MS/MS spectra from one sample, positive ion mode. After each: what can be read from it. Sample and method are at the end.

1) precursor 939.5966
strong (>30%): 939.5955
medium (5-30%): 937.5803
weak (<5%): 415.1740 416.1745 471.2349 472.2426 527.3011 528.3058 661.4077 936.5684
Tentative composition C56H84NaO10+. Another ion of the same compound would help confirm this. RT = 8.7 min

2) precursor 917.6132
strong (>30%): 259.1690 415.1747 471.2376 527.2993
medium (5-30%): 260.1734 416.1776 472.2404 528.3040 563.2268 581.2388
[M+H]+ of C56H84O10, probably CC(C)(C)c1cc(CCC(=O)OCC(CO)(COC(=O)CCc2cc(C(C)(C)C)c(O)c(C(C)(C)C)c2)COC(=O)CCc2cc(C(C)(C)C)c(O)c(C(C)(C)C)c2)cc(C(C)(C)C)c1O. RT = 8.7 min.
Fragment ions: m/z 259.1690 C17H23O2+; m/z 415.1747 C23H27O7+; m/z 471.2376 C27H35O7+; m/z 527.2993 C31H43O7+; m/z 563.2268 C32H35O9+; m/z 581.2388 C32H37O10+
Structure candidates for C56H84O10 [M+H]+, most likely first: CC(C)(C)c1cc(CCC(=O)OCC(CO)(COC(=O)CCc2cc(C(C)(C)C)c(O)c(C(C)(C)C)c2)COC(=O)CCc2cc(C(C)(C)C)c(O)c(C(C)(C)C)c2)cc(C(C)(C)C)c1O 73%; not listed 27%

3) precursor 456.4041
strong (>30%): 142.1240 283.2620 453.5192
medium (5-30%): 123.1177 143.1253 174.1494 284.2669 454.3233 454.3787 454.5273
Ion formula C27H54NO4+; adduct and structure open. A better scan would help confirm this. RT = 8.7 min

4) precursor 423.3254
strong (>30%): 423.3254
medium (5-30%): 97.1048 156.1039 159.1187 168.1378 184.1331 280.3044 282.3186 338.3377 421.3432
No confident match or formula. RT = 8.8 min

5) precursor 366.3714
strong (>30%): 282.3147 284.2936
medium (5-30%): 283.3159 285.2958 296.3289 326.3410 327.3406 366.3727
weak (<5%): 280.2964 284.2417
Ion formula C24H48NO+; adduct and structure open. A better scan would help confirm this. RT = 8.8 min

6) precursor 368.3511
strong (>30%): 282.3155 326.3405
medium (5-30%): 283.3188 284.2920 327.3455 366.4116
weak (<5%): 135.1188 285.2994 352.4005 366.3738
Ion formula C23H46NO2+; adduct and structure open. A better scan would help confirm this. RT = 8.8 min

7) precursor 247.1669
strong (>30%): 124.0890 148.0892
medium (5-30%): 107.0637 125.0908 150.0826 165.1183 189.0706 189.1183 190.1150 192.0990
Tentative composition C12H19N6+. A better scan would help confirm this. Some main peaks are unassigned, so the spectrum may be mixed. RT = 8.8 min

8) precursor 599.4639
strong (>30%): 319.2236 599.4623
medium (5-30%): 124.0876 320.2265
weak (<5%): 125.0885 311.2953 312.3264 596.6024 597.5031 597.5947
Tentative composition C36H64NaO5+. Another ion of the same compound would help confirm this. RT = 8.8 min.
Fragment ions: m/z 311.2953 C20H39O2+; m/z 319.2236 C18H32NaO3+; m/z 599.4623 C36H64NaO5+ (precursor)

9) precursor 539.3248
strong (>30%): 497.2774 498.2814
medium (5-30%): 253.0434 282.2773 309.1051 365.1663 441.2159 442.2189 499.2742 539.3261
Ion formula C31H49NaO4P+; adduct and structure open. Another ion of the same compound would help confirm this. RT = 8.8 min

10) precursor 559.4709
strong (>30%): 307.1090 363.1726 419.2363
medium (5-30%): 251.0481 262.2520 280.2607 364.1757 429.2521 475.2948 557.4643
Tentative composition C36H63O4+. A better scan would help confirm this. Some main peaks are unassigned, so the spectrum may be mixed. RT = 8.9 min

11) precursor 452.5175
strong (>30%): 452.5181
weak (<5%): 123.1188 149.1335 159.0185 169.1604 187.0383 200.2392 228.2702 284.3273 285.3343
Tentative composition C31H66N+. A better scan would help confirm this. RT = 8.9 min

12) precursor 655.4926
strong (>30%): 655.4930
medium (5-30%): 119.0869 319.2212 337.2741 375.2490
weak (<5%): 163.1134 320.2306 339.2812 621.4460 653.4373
Low-mass fragments fit 163.1134 C11H15O+, 119.0869 C9H11+. RT = 8.9 min

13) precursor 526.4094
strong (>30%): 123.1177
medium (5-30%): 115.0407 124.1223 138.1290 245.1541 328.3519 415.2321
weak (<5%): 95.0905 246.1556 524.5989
Tentative composition C30H56NO6+. RT = 9.0 min.
Fragment ions: m/z 123.1177 C9H15+; m/z 138.1290 C9H16N+; m/z 245.1541 C16H21O2+

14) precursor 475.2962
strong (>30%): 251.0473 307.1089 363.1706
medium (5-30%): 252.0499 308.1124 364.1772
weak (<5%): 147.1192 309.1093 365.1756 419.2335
Ion C28H44O4P+, likely [M+H]+ of C28H43O4P; structure open. RT = 9.0 min.
Fragment ions: m/z 251.0473 C12H12O4P+; m/z 307.1089 C16H20O4P+
Structure candidates for C28H43O4P [M+H]+, most likely first: bis(2,4-ditert-butylphenyl) hydrogen phosphate, CC(C)(C)c1ccc(OP(=O)(O)Oc2ccc(C(C)(C)C)cc2C(C)(C)C)c(C(C)(C)C)c1 30%; bis(2,6-ditert-butylphenyl) hydrogen phosphate, CC(C)(C)c1cccc(C(C)(C)C)c1OP(=O)(O)Oc1c(C(C)(C)C)cccc1C(C)(C)C 7%; CC(C)(C)CC(C)(C)c1ccc(OP(=O)(O)Oc2ccc(C(C)(C)CC(C)(C)C)cc2)cc1 4%; bis(3,5-ditert-butylphenyl) hydrogen phosphate, CC(C)(C)c1cc(OP(=O)(O)Oc2cc(C(C)(C)C)cc(C(C)(C)C)c2)cc(C(C)(C)C)c1 3%; not listed 56%

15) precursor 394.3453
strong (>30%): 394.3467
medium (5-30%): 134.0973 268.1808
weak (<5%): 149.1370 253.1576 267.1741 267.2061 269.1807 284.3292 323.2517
Ion formula C28H44N+; adduct and structure open. A better scan would help confirm this. RT = 9.0 min

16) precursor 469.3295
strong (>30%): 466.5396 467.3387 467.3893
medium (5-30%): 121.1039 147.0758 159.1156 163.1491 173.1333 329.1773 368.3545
Low-mass fragments fit 173.1333 C13H17+, 163.1491 C12H19+. RT = 9.0 min

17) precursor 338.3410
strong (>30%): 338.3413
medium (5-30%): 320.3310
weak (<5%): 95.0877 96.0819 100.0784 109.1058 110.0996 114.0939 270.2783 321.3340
Ion formula C22H44NO+; adduct and structure open. A better scan would help confirm this. RT = 9.0 min.
Fragment ions: m/z 96.0819 C6H10N+; m/z 270.2783 C17H36NO+ (loss of C5H8); m/z 320.3310 C22H42N+ (loss of H2O); m/z 338.3413 C22H44NO+ (precursor)

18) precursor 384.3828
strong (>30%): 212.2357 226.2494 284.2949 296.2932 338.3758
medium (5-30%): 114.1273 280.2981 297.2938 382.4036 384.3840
Ion formula C24H50NO2+; adduct and structure open. A better scan would help confirm this. RT = 9.0 min

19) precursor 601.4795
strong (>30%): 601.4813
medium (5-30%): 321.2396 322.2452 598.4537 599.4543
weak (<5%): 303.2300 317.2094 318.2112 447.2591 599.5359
Tentative composition C36H66NaO5+. RT = 9.1 min.
Fragment ions: m/z 303.2300 C18H32NaO2+; m/z 317.2094 C18H30NaO3+; m/z 321.2396 C18H34NaO3+; m/z 601.4813 C36H66NaO5+ (precursor)
Structure candidates for C36H66O5 [M+Na]+, most likely first: CCCCCCC(O)CC=CCCCCCCCC(=O)OC(=O)CCCCCCCC=CCC(O)CCCCCC 21%; 12-[(12R)-12-hydroxyoctadec-9-enoyl]oxyoctadec-2-enoic acid, CCCCCCC(O)CC=CCCCCCCCC(=O)OC(CCCCCC)CCCCCCCCC=CC(=O)O 6%; CCCCCCC(CC=CCCCCCCCC(=O)O)OC(CC=CCCCCCCCC(=O)O)CCCCCC 5%; CCCCCC=CCCC(CCCCCCCC(=O)O)OC(CCC=CCCCCC)CCCCCCCC(=O)O 5%; not listed 63%

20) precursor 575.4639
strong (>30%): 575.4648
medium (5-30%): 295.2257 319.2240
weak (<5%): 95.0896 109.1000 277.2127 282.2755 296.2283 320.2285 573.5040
Tentative composition C36H63O5+. A better scan would help confirm this. RT = 9.1 min

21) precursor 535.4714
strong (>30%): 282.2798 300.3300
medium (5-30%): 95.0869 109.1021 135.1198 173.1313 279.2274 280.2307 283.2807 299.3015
Tentative composition C34H63O4+. A better scan would help confirm this. Some main peaks are unassigned, so the spectrum may be mixed. RT = 9.1 min

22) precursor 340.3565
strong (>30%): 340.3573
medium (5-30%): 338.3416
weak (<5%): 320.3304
Tentative composition C22H46NO+. RT = 9.2 min

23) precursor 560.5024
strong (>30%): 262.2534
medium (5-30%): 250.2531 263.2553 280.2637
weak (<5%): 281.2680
A weak lead: Cer 36:4;O2, C36H65NO3, [M+H]+. RT = 9.2 min.
Fragment ions: m/z 250.2531 C17H32N+; m/z 262.2534 C18H32N+; m/z 280.2637 C18H34NO+

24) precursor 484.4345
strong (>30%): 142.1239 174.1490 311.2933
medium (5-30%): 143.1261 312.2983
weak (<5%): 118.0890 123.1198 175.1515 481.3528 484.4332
Tentative composition C29H58NO4+. A better scan would help confirm this. RT = 9.2 min.
Fragment ions: m/z 142.1239 C8H16NO+; m/z 174.1490 C9H20NO2+; m/z 484.4332 C29H58NO4+ (precursor)

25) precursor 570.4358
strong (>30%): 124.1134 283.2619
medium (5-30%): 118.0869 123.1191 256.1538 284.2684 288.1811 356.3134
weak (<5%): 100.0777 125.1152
Tentative composition C32H60NO7+. A better scan would help confirm this. RT = 9.2 min

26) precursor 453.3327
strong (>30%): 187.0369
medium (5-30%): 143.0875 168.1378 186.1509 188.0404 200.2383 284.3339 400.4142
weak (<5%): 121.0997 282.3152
Tentative composition C28H46NaO3+. A better scan would help confirm this. RT = 9.2 min.
Fragment ions: m/z 187.0369 C9H8NaO3+

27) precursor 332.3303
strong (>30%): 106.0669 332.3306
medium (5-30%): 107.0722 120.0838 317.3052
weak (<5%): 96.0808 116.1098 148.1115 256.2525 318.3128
Ion formula C23H42N+; adduct and structure open. A better scan would help confirm this. RT = 9.3 min

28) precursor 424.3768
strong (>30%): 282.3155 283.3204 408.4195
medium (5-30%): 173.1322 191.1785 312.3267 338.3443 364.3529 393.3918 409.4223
Tentative composition C26H50NO3+. RT = 9.3 min

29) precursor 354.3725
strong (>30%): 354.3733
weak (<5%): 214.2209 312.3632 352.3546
Ion formula C23H48NO+; adduct and structure open. A better scan would help confirm this. RT = 9.3 min

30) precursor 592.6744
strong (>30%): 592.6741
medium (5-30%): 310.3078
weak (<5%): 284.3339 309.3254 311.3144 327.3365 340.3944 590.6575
Tentative composition C41H86N+. RT = 9.3 min

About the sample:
Species named by the depositors: Trachymyrmex septentrionalis
MS platform: maXis
Study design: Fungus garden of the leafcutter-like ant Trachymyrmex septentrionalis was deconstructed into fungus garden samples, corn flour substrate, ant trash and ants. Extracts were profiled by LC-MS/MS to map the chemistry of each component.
Sample metadata: material: corn flour; method: C18 reversed phase, ESI positive, maXis Q-TOF; extract: dichloromethane:methanol 2:1
Dataset: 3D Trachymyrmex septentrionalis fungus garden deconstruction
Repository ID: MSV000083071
